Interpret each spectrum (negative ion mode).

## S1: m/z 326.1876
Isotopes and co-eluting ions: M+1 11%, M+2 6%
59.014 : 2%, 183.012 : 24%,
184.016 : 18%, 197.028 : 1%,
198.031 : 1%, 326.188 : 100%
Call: Tentatively 4-dodecan-6-ylbenzenesulfonic acid, CCCCCCC(CCCCC)c1ccc(S(=O)(=O)O)cc1 or a related isomer (C18H30O3S, [M-H]-). What was isolated is the M+1 isotope of that ion. Retention time: 601 s. Collision energy 40.

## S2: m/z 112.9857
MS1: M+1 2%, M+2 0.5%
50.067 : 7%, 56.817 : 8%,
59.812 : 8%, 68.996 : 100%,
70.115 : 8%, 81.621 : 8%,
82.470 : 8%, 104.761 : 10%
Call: Likely Trifluoroacetic acid, O=C(O)C(F)(F)F (C2HF3O2, [M-H]-). This scan alone may not settle the call. Retention time: 606 s. Collision energy 40.
Chance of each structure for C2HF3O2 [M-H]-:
- Trifluoroacetic acid, O=C(O)C(F)(F)F (0.76)
- other (0.24)
Peaks:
- 68.996 = CF3- loss of CO2

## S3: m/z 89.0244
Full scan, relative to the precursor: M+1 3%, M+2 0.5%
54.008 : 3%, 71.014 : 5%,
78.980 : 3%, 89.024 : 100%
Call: Likely formula C3H6O3 ([M-H]-, ion C3H5O3-). Retention time: 606 s. Collision energy 40.

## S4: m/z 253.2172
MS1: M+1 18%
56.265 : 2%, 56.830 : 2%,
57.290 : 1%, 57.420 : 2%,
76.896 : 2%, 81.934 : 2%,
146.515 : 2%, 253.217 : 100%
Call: Ion formula C16H29O2-; adduct and structure open. This scan alone may not settle the call. Retention time: 607 s. Collision energy 40.

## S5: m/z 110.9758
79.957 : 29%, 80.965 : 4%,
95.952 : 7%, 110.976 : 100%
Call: [M-H]- of CH4O4S; best candidate, uncertain: Methyl bisulfate, COS(=O)(=O)O. Retention time: 609 s. Collision energy 40.
Chance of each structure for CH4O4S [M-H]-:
- Methyl bisulfate, COS(=O)(=O)O (0.65)
- other (0.35)
Peaks:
- 110.976 = CH3O4S- (precursor)
- 80.965 = HO3S- loss of CH2O

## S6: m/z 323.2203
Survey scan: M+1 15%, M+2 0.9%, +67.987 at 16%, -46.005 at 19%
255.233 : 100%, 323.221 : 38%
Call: Ion formula probably C17H32NaO4-. This ion alone may not settle the call. Retention time: 612 s. Collision energy 40.
Peaks:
- 323.221 = C17H32NaO4- (precursor)
- 255.233 = C16H31O2- loss of CHNaO2

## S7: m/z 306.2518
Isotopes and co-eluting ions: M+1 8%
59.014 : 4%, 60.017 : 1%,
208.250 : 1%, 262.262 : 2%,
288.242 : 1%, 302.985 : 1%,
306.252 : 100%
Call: Ion formula probably C20H33O2-. What was isolated is the M+1 isotope of that ion. Retention time: 614 s. Collision energy 40.

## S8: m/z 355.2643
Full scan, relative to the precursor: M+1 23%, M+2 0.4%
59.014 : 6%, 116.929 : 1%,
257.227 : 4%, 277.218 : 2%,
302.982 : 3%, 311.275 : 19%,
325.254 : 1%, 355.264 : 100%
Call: A weak lead: FA 24:6, C24H36O2, [M-H]-. Retention time: 614 s. Collision energy 40.
Peaks:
- 355.264 = C24H35O2- (precursor)
- 325.254 = C23H33O- loss of CH2O
- 311.275 = C23H35- loss of CO2
- 277.218 = C18H29O2- loss of C6H6
- 257.227 = C19H29- loss of C5H6O2
- 59.014 = C2H3O2-

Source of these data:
Organism: Mus musculus
Instrument: Thermo Q Exactive HF hybrid Orbitrap
Method: negative mode, BEH C18
Material: brown adipose tissue
Treatment: cold exposure 4 C
Genotype: wild type
Time: 2 days
Dataset: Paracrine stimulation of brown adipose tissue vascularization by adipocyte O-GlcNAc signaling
